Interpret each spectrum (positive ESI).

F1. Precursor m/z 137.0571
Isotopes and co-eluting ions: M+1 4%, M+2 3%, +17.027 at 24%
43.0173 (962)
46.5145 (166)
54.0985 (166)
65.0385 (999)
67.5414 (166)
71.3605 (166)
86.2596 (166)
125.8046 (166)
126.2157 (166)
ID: Ion formula probably C8H9O2+. A better scan would help confirm this. RT 7.8 min. Collision energy 20.
Peak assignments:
  43.0173 C2H3O+ (C6H6O lost)
  65.0385 C5H5+ (C3H4O2 lost)

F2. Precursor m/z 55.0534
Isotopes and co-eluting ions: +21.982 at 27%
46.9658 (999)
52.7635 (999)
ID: Ion formula probably C4H7+. Possibly formed in the source. Some main peaks are unassigned, so the spectrum may be mixed. RT 7.8 min. Collision energy 20.

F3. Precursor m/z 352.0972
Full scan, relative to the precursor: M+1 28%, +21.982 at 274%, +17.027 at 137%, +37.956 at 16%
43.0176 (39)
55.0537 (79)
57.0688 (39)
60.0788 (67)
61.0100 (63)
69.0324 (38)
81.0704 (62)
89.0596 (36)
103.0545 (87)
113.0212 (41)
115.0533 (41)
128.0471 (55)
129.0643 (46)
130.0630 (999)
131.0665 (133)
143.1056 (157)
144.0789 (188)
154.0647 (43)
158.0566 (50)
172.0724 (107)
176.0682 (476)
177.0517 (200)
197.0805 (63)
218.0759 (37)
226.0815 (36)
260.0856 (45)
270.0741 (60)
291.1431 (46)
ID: Ion formula probably C16H18NO8+. This ion alone may not settle the call. RT 7.8 min. Collision energy 20.
Peak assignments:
  55.0537 C4H7+
  60.0788 C3H10N+
  81.0704 C6H9+
  103.0545 C8H7+
  113.0212 C5H5O3+
  115.0533 C9H7+
  128.0471 C9H6N+
  130.0630 C9H8N+
  144.0789 C10H10N+
  154.0647 C11H8N+ (C5H10O8 lost)
  176.0682 C10H10NO2+ (C6H8O6 lost)
  177.0517 C10H9O3+ (C6H9NO5 lost)
  197.0805 C10H13O4+ (C6H5NO4 lost)
  270.0741 C15H12NO4+ (CH6O4 lost)

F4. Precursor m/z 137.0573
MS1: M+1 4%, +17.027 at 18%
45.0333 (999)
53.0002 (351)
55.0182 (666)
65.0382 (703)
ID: Ion formula probably C8H9O2+. A better scan would help confirm this. RT 7.8 min. Collision energy 20.
Peak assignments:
  45.0333 C2H5O+ (C6H4O lost)
  53.0002 C3HO+ (C5H8O lost)
  55.0182 C3H3O+ (C5H6O lost)
  65.0382 C5H5+ (C3H4O2 lost)

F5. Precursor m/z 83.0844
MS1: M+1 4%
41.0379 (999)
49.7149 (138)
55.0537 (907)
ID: The ion is C6H11+. A better scan would help confirm this. RT 7.8 min. Collision energy 20.
Peak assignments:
  41.0379 C3H5+ (C3H6 lost)
  55.0537 C4H7+ (C2H4 lost)

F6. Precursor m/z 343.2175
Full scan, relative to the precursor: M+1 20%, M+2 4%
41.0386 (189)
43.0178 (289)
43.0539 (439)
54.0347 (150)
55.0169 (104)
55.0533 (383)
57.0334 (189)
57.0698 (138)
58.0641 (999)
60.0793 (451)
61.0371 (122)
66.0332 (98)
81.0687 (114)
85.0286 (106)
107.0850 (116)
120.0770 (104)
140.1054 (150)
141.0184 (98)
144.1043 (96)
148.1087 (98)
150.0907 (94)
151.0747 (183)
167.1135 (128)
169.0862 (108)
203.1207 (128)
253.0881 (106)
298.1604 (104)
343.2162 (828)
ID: Mass differences fit C2H7N to 298.1604. Small ions: 85.0286 C4H5O2+, 60.0793 C3H10N+, 58.0641 C3H8N+, 57.0698 C4H9+, 57.0334 C3H5O+, 55.0533 C4H7+, 55.0169 C3H3O+, 54.0347 C3H4N+, 43.0539 C3H7+, 43.0178 C2H3O+, 41.0386 C3H5+. RT 7.8 min. Collision energy 20.

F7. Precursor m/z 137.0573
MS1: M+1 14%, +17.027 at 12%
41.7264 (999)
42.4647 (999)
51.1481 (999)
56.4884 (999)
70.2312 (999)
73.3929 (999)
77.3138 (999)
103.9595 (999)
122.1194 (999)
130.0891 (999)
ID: Ion formula probably C8H9O2+. A better scan would help confirm this. Some main peaks are unassigned, so the spectrum may be mixed. RT 7.8 min. Collision energy 20.

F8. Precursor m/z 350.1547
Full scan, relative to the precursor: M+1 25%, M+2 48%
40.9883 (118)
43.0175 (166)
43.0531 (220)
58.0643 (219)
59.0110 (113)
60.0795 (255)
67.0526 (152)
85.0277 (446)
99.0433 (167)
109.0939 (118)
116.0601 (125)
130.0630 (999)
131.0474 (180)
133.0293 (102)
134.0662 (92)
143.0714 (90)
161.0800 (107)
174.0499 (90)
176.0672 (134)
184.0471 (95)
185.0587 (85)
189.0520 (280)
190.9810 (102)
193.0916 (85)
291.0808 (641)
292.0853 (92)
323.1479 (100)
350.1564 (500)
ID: Ion formula probably C18H24NO6+. A better scan would help confirm this. RT 7.8 min. Collision energy 20.
Peak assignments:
  43.0175 C2H3O+
  43.0531 C3H7+
  58.0643 C3H8N+
  59.0110 C2H3O2+
  60.0795 C3H10N+
  67.0526 C5H7+
  85.0277 C4H5O2+
  99.0433 C5H7O2+
  130.0630 C9H8N+
  131.0474 C9H7O+
  133.0293 C8H5O2+
  161.0800 C7H13O4+ (C11H11NO2 lost)
  185.0587 C12H9O2+ (C6H15NO4 lost)
  189.0520 C11H9O3+ (C7H15NO3 lost)
  323.1479 C17H23O6+ (HCN lost)
  350.1564 precursor

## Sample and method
Sample origin: Homo sapiens
MS platform: Bruker TIMS tof MS
Extract: untreated raw urine
Material: urine
Run details: chromatography: Reversed phase; Bruker Intensity Solo 1.8 C18-2 (2.1 × 100 mm 1.8 μm 90 Å); factor: Metabolite peak Area; sample source: Urine
Project: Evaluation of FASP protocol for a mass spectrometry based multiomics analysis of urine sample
